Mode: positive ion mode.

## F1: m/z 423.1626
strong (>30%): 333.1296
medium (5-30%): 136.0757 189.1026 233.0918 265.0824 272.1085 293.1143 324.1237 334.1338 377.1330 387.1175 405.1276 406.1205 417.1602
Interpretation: No formula scored well. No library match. Retention time: 1.1 min.

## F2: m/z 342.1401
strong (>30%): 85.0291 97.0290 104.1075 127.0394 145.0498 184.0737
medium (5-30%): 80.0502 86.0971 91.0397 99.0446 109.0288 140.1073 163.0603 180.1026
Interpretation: Fragments with one fitting formula: 127.0394 C6H7O3+, 104.1075 C5H14NO+, 99.0446 C5H7O2+, 97.0290 C5H5O2+, 85.0291 C4H5O2+. Possible markers: 104.1075 (choline). No formula scored well. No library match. Retention time: 0.9 min.

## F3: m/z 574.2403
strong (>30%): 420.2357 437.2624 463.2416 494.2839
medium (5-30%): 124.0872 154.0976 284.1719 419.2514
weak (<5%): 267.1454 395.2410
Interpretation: Precursor loses SO3 to 494.2839. Tentative composition C21H36N9O8S+. Retention time: 2.7 min.

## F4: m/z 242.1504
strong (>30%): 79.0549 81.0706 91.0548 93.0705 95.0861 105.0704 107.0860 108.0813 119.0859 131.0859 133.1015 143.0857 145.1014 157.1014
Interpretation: Fragments with one fitting formula: 119.0859 C9H11+, 108.0813 C7H10N+, 105.0704 C8H9+, 93.0705 C7H9+, 79.0549 C6H7+. No formula scored well. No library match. Retention time: 4.0 min.

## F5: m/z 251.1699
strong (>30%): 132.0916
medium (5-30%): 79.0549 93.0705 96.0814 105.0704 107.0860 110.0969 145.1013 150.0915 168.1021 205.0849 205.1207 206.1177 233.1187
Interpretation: No formula scored well. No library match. Retention time: 4.4 min.

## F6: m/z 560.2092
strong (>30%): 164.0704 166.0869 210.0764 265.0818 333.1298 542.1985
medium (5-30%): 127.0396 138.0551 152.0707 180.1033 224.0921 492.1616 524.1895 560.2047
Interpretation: Precursor loses 2 H2O to 524.1895. Fragments with one fitting formula: 166.0869 C9H12NO2+, 152.0707 C8H10NO2+, 138.0551 C7H8NO2+, 127.0396 C6H7O3+. No formula scored well. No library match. Retention time: 0.9 min.

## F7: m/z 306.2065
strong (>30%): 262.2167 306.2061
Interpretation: Precursor loses CO2 to 262.2167. Tentative composition C18H28NO3+. Retention time: 3.8 min.

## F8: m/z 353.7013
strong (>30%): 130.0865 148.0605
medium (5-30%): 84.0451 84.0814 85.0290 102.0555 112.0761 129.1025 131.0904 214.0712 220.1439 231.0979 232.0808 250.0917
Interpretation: Fragments with one fitting formula: 130.0865 C6H12NO2+, 112.0761 C6H10NO+, 102.0555 C4H8NO2+, 84.0814 C5H10N+, 84.0451 C4H6NO+. Possible markers: 84.0451 (glutamate or glutamine fragment). No formula scored well. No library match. Retention time: 2.9 min.

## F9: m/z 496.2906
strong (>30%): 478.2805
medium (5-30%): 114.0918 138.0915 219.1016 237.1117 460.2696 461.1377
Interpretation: Precursor loses H2O to 478.2805. Ion C26H42NO8+, likely [M+H]+ of C26H41NO8; structure open. Retention time: 4.4 min.

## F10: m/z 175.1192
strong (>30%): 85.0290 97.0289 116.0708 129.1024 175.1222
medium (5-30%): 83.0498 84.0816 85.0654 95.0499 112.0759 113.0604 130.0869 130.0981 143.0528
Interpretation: Precursor loses CH3NO to 130.0981. Ion C6H15N4O2+, likely [M+H]+ of C6H14N4O2; structure open. Retention time: 0.6 min.

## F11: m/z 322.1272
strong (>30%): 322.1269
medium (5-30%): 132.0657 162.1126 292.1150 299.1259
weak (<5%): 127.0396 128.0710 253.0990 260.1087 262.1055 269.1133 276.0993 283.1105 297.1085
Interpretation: Fragments with one fitting formula: 132.0657 C5H10NO3+, 128.0710 C6H10NO2+, 127.0396 C6H7O3+. No formula scored well. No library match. Retention time: 0.9 min.

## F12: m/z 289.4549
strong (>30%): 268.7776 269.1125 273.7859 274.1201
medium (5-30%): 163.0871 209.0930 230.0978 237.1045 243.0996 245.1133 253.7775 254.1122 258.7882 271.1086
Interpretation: No formula scored well. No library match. Retention time: 1.2 min.

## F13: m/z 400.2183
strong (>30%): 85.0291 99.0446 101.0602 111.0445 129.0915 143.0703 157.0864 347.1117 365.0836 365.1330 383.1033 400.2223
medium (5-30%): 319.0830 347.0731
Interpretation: Fragments with one fitting formula: 129.0915 C7H13O2+, 111.0445 C6H7O2+, 101.0602 C5H9O2+, 99.0446 C5H7O2+, 85.0291 C4H5O2+. No formula scored well. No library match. Retention time: 0.9 min.

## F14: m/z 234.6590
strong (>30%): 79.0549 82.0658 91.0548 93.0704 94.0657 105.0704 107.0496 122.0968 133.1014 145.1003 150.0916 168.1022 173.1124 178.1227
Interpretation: No formula scored well. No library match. Retention time: 4.7 min.

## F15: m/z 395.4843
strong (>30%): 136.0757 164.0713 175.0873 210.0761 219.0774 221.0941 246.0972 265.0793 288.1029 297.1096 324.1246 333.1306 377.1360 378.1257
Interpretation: No formula scored well. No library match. Retention time: 1.0 min.

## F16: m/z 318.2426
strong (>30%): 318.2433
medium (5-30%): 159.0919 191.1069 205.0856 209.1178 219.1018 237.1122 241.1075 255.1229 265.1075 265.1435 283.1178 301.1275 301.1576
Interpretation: Tentative composition C20H32NO2+. Retention time: 4.8 min.

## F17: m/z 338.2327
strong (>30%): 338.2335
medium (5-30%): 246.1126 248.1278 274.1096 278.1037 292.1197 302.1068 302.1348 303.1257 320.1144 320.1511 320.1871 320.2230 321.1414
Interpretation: Precursor loses H2O to 320.2230. Tentative composition C19H32NO4+. Retention time: 3.7 min.

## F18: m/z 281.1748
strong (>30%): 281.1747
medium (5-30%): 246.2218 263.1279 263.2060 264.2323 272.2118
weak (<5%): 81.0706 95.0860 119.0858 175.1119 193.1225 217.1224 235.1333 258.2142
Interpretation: Precursor loses C2H6O to 235.1333. The ion is C16H25O4+. Retention time: 4.9 min.

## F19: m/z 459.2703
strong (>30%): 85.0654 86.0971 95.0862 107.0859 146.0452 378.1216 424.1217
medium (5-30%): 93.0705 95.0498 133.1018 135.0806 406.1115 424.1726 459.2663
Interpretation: Fragments with one fitting formula: 146.0452 C5H8NO4+, 107.0859 C8H11+, 95.0862 C7H11+, 86.0971 C5H12N+, 85.0654 C5H9O+. Possible markers: 86.0971 (leucine or isoleucine immonium). No formula scored well. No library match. Retention time: 3.8 min.

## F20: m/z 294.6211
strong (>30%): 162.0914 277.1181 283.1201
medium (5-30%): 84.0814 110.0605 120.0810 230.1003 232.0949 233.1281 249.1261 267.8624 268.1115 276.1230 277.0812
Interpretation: Fragments with one fitting formula: 84.0814 C5H10N+. Possible markers: 84.0814 (lysine or pipecolate immonium). No formula scored well. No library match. Retention time: 2.0 min.

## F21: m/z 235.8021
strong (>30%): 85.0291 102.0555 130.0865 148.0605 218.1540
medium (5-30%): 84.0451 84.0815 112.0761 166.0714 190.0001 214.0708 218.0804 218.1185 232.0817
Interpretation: No formula scored well. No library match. Retention time: 3.1 min.

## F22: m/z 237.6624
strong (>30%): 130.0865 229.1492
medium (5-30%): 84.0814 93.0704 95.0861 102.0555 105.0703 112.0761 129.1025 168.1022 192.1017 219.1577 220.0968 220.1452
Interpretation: No formula scored well. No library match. Retention time: 3.8 min.

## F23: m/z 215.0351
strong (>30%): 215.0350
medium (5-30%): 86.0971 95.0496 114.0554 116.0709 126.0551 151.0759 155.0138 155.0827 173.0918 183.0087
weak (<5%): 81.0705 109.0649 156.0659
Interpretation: Precursor loses CH4O to 183.0087, C2H4O2 to 155.0138. Fragments with one fitting formula: 126.0551 C6H8NO2+. No formula scored well. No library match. Retention time: 1.0 min.

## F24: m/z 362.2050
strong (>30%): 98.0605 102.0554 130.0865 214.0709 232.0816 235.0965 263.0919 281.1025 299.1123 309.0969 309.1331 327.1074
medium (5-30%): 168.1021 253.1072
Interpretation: Fragments with one fitting formula: 130.0865 C6H12NO2+, 102.0554 C4H8NO2+, 98.0605 C5H8NO+. No formula scored well. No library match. Retention time: 3.4 min.

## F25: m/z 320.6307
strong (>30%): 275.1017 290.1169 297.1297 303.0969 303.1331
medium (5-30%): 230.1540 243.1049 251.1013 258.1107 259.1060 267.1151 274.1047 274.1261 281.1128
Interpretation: No formula scored well. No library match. Retention time: 1.8 min.

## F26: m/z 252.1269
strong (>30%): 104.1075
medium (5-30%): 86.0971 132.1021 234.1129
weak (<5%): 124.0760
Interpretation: Fragments with one fitting formula: 132.1021 C6H14NO2+, 104.1075 C5H14NO+, 86.0971 C5H12N+. Possible markers: 104.1075 (choline). Formula candidates: C10H22NO4S+ (63% of fragment height). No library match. Retention time: 0.6 min.

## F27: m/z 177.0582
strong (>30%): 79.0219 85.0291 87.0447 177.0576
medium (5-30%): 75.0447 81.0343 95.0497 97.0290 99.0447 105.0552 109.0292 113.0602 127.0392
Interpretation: Tentative composition C7H13O3S+. Retention time: 0.8 min.

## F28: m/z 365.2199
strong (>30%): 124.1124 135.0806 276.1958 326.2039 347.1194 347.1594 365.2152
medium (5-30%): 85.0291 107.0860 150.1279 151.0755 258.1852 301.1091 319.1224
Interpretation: Fragments with one fitting formula: 150.1279 C10H16N+, 135.0806 C9H11O+, 124.1124 C8H14N+, 107.0860 C8H11+, 85.0291 C4H5O2+. No formula scored well. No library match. Retention time: 3.7 min.

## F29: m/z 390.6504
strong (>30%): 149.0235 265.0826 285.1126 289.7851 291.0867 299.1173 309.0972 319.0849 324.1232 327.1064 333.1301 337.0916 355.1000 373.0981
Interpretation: Fragments with one fitting formula: 149.0235 C8H5O3+. Possible markers: 149.0235 (phthalate). No formula scored well. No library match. Retention time: 2.0 min.

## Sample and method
Source given for the study: environmental samples
Acquired on: Q Exactive
Preparation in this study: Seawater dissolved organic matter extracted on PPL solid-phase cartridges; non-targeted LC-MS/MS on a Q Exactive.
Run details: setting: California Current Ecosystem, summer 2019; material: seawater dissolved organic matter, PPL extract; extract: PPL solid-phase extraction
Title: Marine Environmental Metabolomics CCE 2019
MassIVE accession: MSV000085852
